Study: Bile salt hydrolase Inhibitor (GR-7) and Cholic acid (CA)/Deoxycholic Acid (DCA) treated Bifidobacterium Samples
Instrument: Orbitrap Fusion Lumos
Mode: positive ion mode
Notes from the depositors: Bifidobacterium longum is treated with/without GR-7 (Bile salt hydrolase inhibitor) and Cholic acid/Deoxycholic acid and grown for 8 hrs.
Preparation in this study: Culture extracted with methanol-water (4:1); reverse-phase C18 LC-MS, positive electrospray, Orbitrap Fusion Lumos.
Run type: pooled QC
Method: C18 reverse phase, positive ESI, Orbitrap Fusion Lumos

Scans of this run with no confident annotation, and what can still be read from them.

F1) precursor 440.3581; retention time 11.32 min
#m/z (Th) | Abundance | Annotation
71.085 | 0.10 | C5H11+
85.101 | 0.13 | C6H13+
89.060 | 0.79 | C4H9O2+
133.086 | 0.66 | C6H13O3+
141.164 | 0.03 | 
151.097 | 0.03 | 
177.112 | 0.27 | C8H17O4+
189.242 | 0.02 | 
195.123 | 0.03 | 
221.139 | 0.03 | 
239.149 | 0.08 | C10H23O6+
283.175 | 1.00 | C12H27O7+ (loss of C10H23N)
338.396 | 0.02 | 
356.654 | 0.03 | 
423.332 | 0.42 | C22H47O7+ (loss of NH3)
432.028 | 0.03 | 
Assignment: [M+NH4]+ of C22H46O7; a weak lead is CCCCCCCCCCOCCOCCOCCOCCOCCOCCO or something close to it. Class: Organooxygen compounds. Estimated probability 0.51.
Chance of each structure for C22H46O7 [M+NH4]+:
  CCCCCCCCCCOCCOCCOCCOCCOCCOCCO (0.42)
  CCCCCCCCC(C)OCCOCCOCCOCCOCCOCCO (in silico) (0.05)
  CCCCCC(CCC)COCCOCCOCCOCCOCCOCCO (0.05)
  not listed (0.48)

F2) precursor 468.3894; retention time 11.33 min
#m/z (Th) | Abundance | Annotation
71.085 | 0.16 | C5H11+
75.004 | 0.04 | 
85.101 | 0.09 | C6H13+
89.060 | 0.79 | 
89.983 | 0.05 | 
111.117 | 0.06 | C8H15+
116.150 | 0.04 | 
130.086 | 0.06 | 
133.086 | 0.52 | 
144.988 | 0.04 | 
177.112 | 0.27 | 
239.148 | 0.06 | 
257.247 | 0.16 | C16H33O2+
283.175 | 0.27 | C12H27O7+ (loss of C12H27N)
301.273 | 0.11 | 
451.329 | 0.06 | 
451.363 | 1.00 | C24H51O7+ (loss of NH3)
468.388 | 0.09 | C24H54NO7+ precursor
Assignment: [M+NH4]+ of C24H50O7; a weak lead is Hexaethylene glycol monododecyl ether, CCCCCCCCCCCCOCCOCCOCCOCCOCCOCCO or something close to it. Class: Organooxygen compounds. Estimated probability 0.52.
Chance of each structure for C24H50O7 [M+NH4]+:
  Hexaethylene glycol monododecyl ether, CCCCCCCCCCCCOCCOCCOCCOCCOCCOCCO (0.37)
  not listed (0.63)

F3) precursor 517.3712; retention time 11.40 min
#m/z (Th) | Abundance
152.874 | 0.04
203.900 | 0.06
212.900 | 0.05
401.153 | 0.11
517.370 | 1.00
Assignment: The ion is C26H54NaO8+. This ion alone may not settle the call.
